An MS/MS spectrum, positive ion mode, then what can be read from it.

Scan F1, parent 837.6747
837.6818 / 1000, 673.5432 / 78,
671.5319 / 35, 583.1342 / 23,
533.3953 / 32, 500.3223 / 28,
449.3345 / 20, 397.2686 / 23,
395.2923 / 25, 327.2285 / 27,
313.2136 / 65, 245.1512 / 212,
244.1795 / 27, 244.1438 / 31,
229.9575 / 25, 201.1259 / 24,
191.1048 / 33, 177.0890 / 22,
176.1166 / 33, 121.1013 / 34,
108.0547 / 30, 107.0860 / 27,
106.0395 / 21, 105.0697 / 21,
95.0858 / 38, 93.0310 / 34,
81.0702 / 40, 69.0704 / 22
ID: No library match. No formula scored well. By mass alone: 107.0860 C8H11+, 105.0697 C8H9+, 95.0858 C7H11+, 81.0702 C6H9+, 69.0704 C5H9+. It comes off at 635 s.

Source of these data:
Source: Euphorbiaceae
Instrument: Q-Exactive Plus
Preparation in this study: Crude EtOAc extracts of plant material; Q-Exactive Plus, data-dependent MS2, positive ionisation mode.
Material: plant crude extract
Extract: ethyl acetate
Setting: New Caledonia
Method: Q-Exactive Plus, ddMS2, positive mode
Study: New Caledonian Euphorbiaceae part1
MassIVE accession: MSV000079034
